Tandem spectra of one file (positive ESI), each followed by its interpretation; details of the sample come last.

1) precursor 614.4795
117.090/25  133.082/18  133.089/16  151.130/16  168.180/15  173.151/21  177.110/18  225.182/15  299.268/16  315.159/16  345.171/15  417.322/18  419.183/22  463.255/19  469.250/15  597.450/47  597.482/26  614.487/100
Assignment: Best ion formula, uncertain: C31H68NO10+. This scan alone may not settle the call. Observed at 394 s.

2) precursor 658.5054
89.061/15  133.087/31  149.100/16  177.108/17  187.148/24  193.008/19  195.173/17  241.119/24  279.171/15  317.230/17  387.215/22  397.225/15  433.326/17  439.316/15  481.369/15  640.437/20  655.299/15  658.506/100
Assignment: Best ion formula, uncertain: C33H72NO11+. This scan alone may not settle the call. Observed at 395 s.

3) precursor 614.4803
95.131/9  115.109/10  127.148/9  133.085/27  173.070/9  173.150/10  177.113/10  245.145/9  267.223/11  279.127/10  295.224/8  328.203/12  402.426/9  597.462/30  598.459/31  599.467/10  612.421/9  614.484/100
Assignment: The ion is C31H68NO10+. This scan alone may not settle the call. Observed at 397 s.

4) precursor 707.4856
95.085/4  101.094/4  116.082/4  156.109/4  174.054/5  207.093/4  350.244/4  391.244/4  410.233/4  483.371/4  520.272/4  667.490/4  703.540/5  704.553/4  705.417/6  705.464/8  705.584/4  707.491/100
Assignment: Best ion formula, uncertain: C35H72NaO12+. Another ion of the same compound would help confirm this. Observed at 397 s.

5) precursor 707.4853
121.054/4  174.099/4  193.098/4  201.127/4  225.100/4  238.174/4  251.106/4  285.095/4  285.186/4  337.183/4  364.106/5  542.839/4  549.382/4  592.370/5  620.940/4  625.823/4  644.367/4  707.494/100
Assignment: Best ion formula, uncertain: C35H72NaO12+. Another ion of the same compound would help confirm this. Observed at 398 s.

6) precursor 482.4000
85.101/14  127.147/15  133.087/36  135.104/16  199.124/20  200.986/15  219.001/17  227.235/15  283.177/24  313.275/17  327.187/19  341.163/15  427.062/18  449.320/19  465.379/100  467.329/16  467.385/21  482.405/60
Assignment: Low-mass fragments fit 127.147 C9H19+, 85.101 C6H13+. Observed at 399 s.

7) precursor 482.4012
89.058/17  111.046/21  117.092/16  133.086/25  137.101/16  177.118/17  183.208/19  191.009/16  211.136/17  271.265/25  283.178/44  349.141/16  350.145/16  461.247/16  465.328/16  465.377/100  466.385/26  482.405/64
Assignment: Best ion formula, uncertain: C25H56NO7+. This scan alone may not settle the call. Some main peaks are unassigned, so the spectrum may be mixed. Observed at 401 s.

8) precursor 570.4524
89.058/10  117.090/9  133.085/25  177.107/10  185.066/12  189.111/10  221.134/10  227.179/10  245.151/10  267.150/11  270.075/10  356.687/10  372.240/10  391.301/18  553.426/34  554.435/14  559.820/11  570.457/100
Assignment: Mass differences fit NH3 to 553.426. Low-mass fragments fit 89.058 C4H9O2+. Often a marker: 89.058 (polyethylene glycol unit); isomers are possible. Observed at 402 s.

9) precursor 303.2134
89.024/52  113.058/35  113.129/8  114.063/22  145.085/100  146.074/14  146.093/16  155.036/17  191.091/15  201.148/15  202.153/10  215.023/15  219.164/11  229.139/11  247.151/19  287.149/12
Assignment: [M+H]+ of C16H30O5; best candidate, uncertain: dibutyl 2-butoxybutanedioate, CCCCOC(=O)CC(OCCCC)C(=O)OCCCC. Observed at 402 s.
Assigned peaks: 201.148 = C11H21O3+; 191.091 = C8H15O5+; 145.085 = C7H13O3+; 113.058 = C6H9O2+; 89.024 = C3H5O3+
Possible structures for C16H30O5 [M+H]+ (probability): dibutyl 2-butoxybutanedioate, CCCCOC(=O)CC(OCCCC)C(=O)OCCCC: 0.67; bis(2-methylpropyl) 2-(2-methylpropoxy)butanedioate, CC(C)COC(=O)CC(OCC(C)C)C(=O)OCC(C)C: 0.03; none of these: 0.30

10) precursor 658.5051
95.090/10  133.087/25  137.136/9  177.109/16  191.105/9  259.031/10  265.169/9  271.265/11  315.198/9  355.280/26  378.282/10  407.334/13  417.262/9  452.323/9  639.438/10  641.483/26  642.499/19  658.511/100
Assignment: Best ion formula, uncertain: C33H72NO11+. This scan alone may not settle the call. Observed at 404 s.

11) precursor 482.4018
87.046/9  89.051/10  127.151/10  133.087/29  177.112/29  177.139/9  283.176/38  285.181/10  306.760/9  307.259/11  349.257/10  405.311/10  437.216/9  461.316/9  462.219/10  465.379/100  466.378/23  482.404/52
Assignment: Best ion formula, uncertain: C25H56NO7+. Likely class: Organooxygen compounds. This scan alone may not settle the call. Observed at 405 s.
Assigned peaks: 482.404 = precursor; 466.378 = C24H52NO7+ (CH4 lost); 465.379 = C25H53O7+ (NH3 lost); 283.176 = C12H27O7+; 87.046 = C4H7O2+

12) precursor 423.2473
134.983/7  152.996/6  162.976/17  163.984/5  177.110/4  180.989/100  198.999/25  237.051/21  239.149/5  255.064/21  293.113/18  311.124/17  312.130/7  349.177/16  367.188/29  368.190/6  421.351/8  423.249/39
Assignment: [M+H]+ of C20H39O7P, probably dibutyl 2-dibutoxyphosphorylbutanedioate, CCCCOC(=O)CC(C(=O)OCCCC)P(=O)(OCCCC)OCCCC. Observed at 405 s.
Assigned peaks: 423.249 = precursor; 367.188 = C16H32O7P+ (C4H8 lost); 349.177 = C16H30O6P+ (C4H10O lost); 311.124 = C12H24O7P+; 293.113 = C12H22O6P+; 255.064 = C8H16O7P+; 237.051 = C8H14O6P+; 198.999 = C4H8O7P+; 180.989 = C4H6O6P+; 152.996 = C3H6O5P+; 134.983 = C3H4O4P+
Possible structures for C20H39O7P [M+H]+ (probability): dibutyl 2-dibutoxyphosphorylbutanedioate, CCCCOC(=O)CC(C(=O)OCCCC)P(=O)(OCCCC)OCCCC: 0.74; none of these: 0.26

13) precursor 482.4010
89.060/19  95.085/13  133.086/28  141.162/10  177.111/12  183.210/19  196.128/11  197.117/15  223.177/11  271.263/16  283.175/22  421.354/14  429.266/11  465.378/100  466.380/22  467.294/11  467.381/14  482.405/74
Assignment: Likely formula C25H52O7 ([M+NH4]+, ion C25H56NO7+). Likely class: Organooxygen compounds. This scan alone may not settle the call. Observed at 405 s.
Assigned peaks: 482.405 = precursor; 465.378 = C25H53O7+ (NH3 lost); 421.354 = C23H49O6+ (C2H7NO lost); 283.175 = C12H27O7+; 197.117 = C11H17O3+; 183.210 = C13H27+; 95.085 = C7H11+
Possible structures for C25H52O7 [M+NH4]+ (probability): CCCCCCCCCCCCCOCCOCCOCCOCCOCCOCCO: 0.27; CC(C)CCCCCCCCCCOCCOCCOCCOCCOCCOCCO: 0.12; none of these: 0.61

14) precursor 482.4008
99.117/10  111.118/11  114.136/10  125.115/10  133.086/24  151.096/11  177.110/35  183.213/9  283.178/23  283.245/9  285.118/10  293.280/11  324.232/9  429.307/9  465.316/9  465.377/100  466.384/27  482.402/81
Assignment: Likely formula C25H52O7 ([M+NH4]+, ion C25H56NO7+). Likely class: Organooxygen compounds. This scan alone may not settle the call. Observed at 407 s.
Assigned peaks: 482.402 = precursor; 465.377 = C25H53O7+ (NH3 lost); 283.178 = C12H27O7+; 183.213 = C13H27+; 151.096 = C6H15O4+; 111.118 = C8H15+; 99.117 = C7H15+
Possible structures for C25H52O7 [M+NH4]+ (probability): CCCCCCCCCCCCCOCCOCCOCCOCCOCCOCCO: 0.27; CC(C)CCCCCCCCCCOCCOCCOCCOCCOCCOCCO: 0.12; none of these: 0.61

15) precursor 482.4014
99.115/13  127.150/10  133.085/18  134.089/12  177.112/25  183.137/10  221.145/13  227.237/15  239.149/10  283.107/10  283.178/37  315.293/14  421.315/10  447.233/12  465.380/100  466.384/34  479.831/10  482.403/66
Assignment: Likely formula C25H52O7 ([M+NH4]+, ion C25H56NO7+). Likely class: Organooxygen compounds. This scan alone may not settle the call. Observed at 408 s.
Assigned peaks: 482.403 = precursor; 465.380 = C25H53O7+ (NH3 lost); 283.178 = C12H27O7+; 239.149 = C10H23O6+; 227.237 = C15H31O+; 183.137 = C11H19O2+; 127.150 = C9H19+
Possible structures for C25H52O7 [M+NH4]+ (probability): CCCCCCCCCCCCCOCCOCCOCCOCCOCCOCCO: 0.27; CC(C)CCCCCCCCCCOCCOCCOCCOCCOCCOCCO: 0.12; none of these: 0.61

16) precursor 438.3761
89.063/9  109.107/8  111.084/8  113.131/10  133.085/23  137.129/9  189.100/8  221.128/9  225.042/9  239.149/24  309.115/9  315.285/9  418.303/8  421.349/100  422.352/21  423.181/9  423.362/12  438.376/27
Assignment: Likely formula C23H48O6 ([M+NH4]+, ion C23H52NO6+). Likely class: Organooxygen compounds. This scan alone may not settle the call. Observed at 408 s.
Assigned peaks: 438.376 = precursor; 421.349 = C23H49O6+ (NH3 lost); 239.149 = C10H23O6+
Possible structures for C23H48O6 [M+NH4]+ (probability): 2-[2-[2-[2-(2-tridecoxyethoxy)ethoxy]ethoxy]ethoxy]ethanol, CCCCCCCCCCCCCOCCOCCOCCOCCOCCO: 0.34; CCCCCCCCCCC(C)COCCOCCOCCOCCOCCO (in silico): 0.03; none of these: 0.63

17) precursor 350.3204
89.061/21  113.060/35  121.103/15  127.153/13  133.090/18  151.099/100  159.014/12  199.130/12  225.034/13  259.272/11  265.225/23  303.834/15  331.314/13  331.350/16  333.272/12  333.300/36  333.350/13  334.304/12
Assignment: Low-mass fragments fit 121.103 C9H13+, 89.061 C4H9O2+. Often a marker: 89.061 (polyethylene glycol unit); isomers are possible. Observed at 414 s.

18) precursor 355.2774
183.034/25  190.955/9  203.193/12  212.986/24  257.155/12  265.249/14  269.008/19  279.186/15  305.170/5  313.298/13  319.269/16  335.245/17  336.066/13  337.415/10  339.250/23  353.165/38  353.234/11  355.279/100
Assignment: Best ion formula, uncertain: C19H40NaO4+. Another ion of the same compound would help confirm this. Some main peaks are unassigned, so the spectrum may be mixed. Observed at 421 s.

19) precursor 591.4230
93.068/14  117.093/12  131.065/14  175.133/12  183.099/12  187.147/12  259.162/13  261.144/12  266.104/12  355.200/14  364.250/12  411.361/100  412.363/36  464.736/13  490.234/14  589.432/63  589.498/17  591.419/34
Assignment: Best ion formula, uncertain: C35H59O7+. This scan alone may not settle the call. Observed at 436 s.

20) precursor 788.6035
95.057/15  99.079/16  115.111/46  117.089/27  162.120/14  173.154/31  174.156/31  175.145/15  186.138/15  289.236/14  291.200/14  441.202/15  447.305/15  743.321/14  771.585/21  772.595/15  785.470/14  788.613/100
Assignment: Best ion formula, uncertain: C40H86NO13+. Another ion of the same compound would help confirm this. Observed at 441 s.

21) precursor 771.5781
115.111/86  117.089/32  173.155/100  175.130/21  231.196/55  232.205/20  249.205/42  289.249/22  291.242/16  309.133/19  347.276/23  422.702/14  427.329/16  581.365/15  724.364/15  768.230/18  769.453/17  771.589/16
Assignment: Likely formula C40H82O13 ([M+H]+, ion C40H83O13+). Likely class: Organooxygen compounds. This scan alone may not settle the call. Observed at 441 s.
Assigned peaks: 771.589 = precursor; 309.133 = C16H21O6+; 289.249 = C20H33O+; 249.205 = C13H29O4+; 231.196 = C13H27O3+; 173.155 = C10H21O2+; 115.111 = C7H15O+
Possible structures for C40H82O13 [M+H]+ (probability): CCCCOC(C)COC(C)COC(C)COC(C)COC(C)COC(C)COC(C)COC(C)COC(C)COC(C)COC(C)COC(C)CO: 0.11; CCCCOCC(C)OCC(C)OCC(C)OCC(C)OCC(C)OCC(C)OCC(C)OCC(C)OCC(C)OCC(C)OCC(C)OCC(C)O: 0.10; none of these: 0.79

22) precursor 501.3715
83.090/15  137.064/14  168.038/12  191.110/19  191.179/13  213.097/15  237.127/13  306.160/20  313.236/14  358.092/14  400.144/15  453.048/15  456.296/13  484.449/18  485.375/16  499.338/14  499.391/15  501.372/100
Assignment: Best ion formula, uncertain: C26H54NaO7+. Another ion of the same compound would help confirm this. Some main peaks are unassigned, so the spectrum may be mixed. Observed at 441 s.

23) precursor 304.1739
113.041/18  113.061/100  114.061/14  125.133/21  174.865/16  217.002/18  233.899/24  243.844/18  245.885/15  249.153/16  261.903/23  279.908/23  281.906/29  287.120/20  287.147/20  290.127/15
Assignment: Mass differences fit NH3 to 287.147. Low-mass fragments fit 125.133 C9H17+. Formula candidates: C14H26NO6+ (score 0.27, explains 31%). Observed at 452 s.

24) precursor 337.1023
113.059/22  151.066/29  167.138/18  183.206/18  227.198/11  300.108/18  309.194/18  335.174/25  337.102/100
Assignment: Best ion formula, uncertain: C18H18NaO5+. Another ion of the same compound would help confirm this. Observed at 455 s.

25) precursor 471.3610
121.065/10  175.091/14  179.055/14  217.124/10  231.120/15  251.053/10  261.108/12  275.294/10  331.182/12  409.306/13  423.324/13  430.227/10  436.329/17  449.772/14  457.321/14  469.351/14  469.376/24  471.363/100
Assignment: Best ion formula, uncertain: C25H52NaO6+. Another ion of the same compound would help confirm this. Observed at 460 s.

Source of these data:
Mass spectrometer: maXis
Run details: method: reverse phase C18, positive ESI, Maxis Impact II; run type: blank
Project: Lululemon clothes study
MassIVE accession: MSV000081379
